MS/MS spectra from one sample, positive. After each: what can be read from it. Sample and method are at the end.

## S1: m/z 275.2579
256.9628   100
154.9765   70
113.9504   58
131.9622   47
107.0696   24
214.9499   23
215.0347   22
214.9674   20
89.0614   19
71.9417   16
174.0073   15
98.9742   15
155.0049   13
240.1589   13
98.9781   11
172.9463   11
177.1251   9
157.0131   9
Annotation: Small ions: 107.0696 C4H11O3+. No confident formula. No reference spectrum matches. Retention 2.0 min.

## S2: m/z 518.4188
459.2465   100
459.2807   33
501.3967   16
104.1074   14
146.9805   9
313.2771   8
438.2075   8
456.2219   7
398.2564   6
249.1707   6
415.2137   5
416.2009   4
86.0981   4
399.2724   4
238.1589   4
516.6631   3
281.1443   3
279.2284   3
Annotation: Mass differences fit NH3 to 501.3967. Small ions: 104.1074 C5H14NO+. No confident formula. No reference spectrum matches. Retention 2.2 min.

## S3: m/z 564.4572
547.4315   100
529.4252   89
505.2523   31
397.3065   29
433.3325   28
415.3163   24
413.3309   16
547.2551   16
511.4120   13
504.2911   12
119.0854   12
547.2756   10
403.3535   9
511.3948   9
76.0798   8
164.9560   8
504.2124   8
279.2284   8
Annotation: Mass differences fit NH3 to 547.4315, H2O + NH3 to 529.4252. Small ions: 119.0854 C9H11+. No confident formula. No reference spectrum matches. Retention 2.2 min.

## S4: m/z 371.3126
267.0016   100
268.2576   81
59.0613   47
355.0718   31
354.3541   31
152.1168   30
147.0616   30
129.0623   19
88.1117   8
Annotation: Likely siloxane background ion. This scan alone may not settle the call. Retention 3.0 min.

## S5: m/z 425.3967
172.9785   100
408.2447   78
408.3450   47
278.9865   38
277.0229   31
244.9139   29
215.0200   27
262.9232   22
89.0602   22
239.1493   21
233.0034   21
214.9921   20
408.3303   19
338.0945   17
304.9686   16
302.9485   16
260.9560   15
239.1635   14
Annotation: Tentative composition C27H53O3+. Another ion of the same compound would help confirm this. Retention 3.0 min.

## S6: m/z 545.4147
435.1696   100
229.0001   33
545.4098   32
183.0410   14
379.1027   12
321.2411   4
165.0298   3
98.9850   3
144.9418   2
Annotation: Tentative composition C32H58NaO5+. Another ion of the same compound would help confirm this. Much of the strong signal is not assigned to this ion. Retention 3.1 min.

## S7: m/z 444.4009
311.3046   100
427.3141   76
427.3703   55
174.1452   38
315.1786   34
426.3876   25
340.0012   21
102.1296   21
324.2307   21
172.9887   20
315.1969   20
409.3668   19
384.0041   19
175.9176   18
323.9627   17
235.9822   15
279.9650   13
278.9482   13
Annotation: Mass differences fit H2O + NH3 to 409.3668. No confident formula. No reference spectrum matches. Retention 4.6 min.

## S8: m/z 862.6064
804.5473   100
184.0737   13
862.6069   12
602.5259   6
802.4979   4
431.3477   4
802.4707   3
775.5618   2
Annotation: Tentatively the lipid Hex2Cer 34:2;O2 (C46H85NO13, [M+H]+). The selected precursor is its M+2 isotope peak. Retention 5.5 min.

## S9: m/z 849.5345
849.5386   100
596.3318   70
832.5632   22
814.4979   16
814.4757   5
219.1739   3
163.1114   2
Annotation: Tentative composition C44H79N2NaO10P+. Another ion of the same compound would help confirm this. Retention 5.8 min.
Fragment ions: m/z 219.1739 C15H23O+; m/z 849.5386 C44H79N2NaO10P+ (precursor)

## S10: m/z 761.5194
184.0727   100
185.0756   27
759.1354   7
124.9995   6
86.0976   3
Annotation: Probably SM 38:8;O3, C43H73N2O7P, as [M+H]+. Retention 6.7 min.
Fragment ions: m/z 124.9995 C2H6O4P+; m/z 184.0727 C5H15NO4P+

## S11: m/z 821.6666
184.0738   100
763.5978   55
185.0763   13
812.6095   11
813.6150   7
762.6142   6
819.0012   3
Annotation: Tentative composition C45H94N2O8P+. Retention 7.2 min.
Fragment ions: m/z 184.0738 C5H15NO4P+; m/z 763.5978 C41H84N2O8P+ (loss of C4H10)

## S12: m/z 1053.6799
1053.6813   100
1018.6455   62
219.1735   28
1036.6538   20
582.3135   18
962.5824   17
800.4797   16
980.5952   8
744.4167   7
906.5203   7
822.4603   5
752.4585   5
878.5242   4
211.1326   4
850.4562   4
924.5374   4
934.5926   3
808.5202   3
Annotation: Mass differences fit NH3 to 1036.6538, H2O + NH3 to 1018.6455. No confident formula. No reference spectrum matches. Retention 7.5 min.

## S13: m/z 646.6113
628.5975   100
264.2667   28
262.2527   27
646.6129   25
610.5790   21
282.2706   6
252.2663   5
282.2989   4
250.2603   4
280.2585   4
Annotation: The ion is C42H80NO3+. This scan alone may not settle the call. Retention 8.2 min.

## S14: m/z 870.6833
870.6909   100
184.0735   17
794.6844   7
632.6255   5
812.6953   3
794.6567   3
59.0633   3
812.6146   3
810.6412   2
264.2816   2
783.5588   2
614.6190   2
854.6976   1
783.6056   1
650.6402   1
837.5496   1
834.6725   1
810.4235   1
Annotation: Ion C50H97NO8P+, likely [M+H]+ of C50H96NO8P; structure open. Retention 8.4 min.
Fragment ions: m/z 184.0735 C5H15NO4P+; m/z 614.6190 C42H80NO+; m/z 794.6567 C48H91O6P+•; m/z 810.6412 C47H89NO7P+ (loss of C3H8O); m/z 812.6146 C46H87NO8P+ (loss of C4H10); m/z 834.6725 C50H93NO6P+ (loss of 2 H2O); m/z 870.6909 C50H97NO8P+ (precursor)

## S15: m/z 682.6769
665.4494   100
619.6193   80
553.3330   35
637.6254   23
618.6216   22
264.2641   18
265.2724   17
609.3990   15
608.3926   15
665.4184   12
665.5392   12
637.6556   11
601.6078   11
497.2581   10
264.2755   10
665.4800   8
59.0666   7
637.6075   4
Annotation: Mass differences fit CH3NO to 637.6556, C2H7N to 637.6254. No confident formula. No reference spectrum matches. Retention 8.7 min.

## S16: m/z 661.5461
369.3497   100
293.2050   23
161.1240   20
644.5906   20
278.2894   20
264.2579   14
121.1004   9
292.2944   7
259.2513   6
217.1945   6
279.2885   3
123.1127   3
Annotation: Candidate ion formulas, none certain: C40H73N2O5+, score 0.10. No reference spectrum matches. Retention 9.3 min.

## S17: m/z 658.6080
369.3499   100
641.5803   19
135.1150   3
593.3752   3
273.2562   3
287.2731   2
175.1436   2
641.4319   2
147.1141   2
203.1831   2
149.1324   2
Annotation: Candidate ion formulas, none certain: C41H81NNaO3+, score 0.28. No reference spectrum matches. Retention 9.4 min.

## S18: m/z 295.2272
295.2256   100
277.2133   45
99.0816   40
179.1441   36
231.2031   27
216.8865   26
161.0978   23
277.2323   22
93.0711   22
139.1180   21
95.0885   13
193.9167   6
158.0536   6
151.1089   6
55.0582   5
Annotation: The ion is C18H31O3+. This scan alone may not settle the call. Retention 9.5 min.

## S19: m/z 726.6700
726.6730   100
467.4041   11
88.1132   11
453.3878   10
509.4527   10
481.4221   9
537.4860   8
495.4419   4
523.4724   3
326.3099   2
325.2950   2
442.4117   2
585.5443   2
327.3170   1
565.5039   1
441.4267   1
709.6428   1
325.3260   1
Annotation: Small ions: 88.1132 C5H14N+. No confident formula. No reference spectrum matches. Retention 9.6 min.

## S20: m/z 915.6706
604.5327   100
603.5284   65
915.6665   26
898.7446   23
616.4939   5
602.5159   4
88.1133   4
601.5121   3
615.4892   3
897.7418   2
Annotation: Likely siloxane background ion. This scan alone may not settle the call. Retention 10.1 min.

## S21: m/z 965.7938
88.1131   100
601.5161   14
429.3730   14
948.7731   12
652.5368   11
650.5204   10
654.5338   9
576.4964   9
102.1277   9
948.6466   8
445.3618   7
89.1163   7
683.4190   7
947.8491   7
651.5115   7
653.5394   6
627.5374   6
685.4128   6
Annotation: Mass differences fit NH3 to 948.7731. Small ions: 102.1277 C6H16N+, 88.1131 C5H14N+. No confident formula. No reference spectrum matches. Retention 10.1 min.

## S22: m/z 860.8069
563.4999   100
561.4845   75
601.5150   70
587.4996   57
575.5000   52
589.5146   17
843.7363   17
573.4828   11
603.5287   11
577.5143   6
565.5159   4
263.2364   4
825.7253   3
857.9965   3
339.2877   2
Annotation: No confident formula. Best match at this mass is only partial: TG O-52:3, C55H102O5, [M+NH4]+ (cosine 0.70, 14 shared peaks). Retention 10.3 min.

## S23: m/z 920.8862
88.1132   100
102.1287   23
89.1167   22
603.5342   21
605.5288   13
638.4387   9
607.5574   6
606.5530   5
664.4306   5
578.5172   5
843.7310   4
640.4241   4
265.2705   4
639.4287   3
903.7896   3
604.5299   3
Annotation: Small ions: 102.1287 C6H16N+, 88.1132 C5H14N+. No confident formula. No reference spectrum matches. Retention 10.4 min.

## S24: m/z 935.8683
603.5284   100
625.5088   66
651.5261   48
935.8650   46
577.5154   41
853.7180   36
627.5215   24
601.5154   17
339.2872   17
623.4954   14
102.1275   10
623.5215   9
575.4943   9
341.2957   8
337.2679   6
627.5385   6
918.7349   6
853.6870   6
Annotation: Tentative composition C58H115N2O6+. Another ion of the same compound would help confirm this. Retention 10.4 min.

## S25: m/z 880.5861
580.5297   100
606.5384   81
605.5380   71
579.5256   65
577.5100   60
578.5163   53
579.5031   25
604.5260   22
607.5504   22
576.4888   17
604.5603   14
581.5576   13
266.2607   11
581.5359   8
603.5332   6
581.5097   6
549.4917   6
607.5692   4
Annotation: Tentative composition C45H87NO13P+. Retention 10.7 min.
Fragment ions: m/z 549.4917 C35H65O4+; m/z 578.5163 C36H68NO4+; m/z 580.5297 C36H70NO4+; m/z 603.5332 C39H71O4+
Possible structures for C45H86NO13P [M+H]+ (probability): CCCCCCCCC=CCCCCCCCC(=O)OC(COC(=O)CCCCCCCCCCCCCCC)COP(=O)(O)OCCNCC1(O)OCC(O)C(O)C1O: 0.08; none of these: 0.92

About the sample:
Species: Homo sapiens
Sample: clinical group: control; material: plasma
Dataset: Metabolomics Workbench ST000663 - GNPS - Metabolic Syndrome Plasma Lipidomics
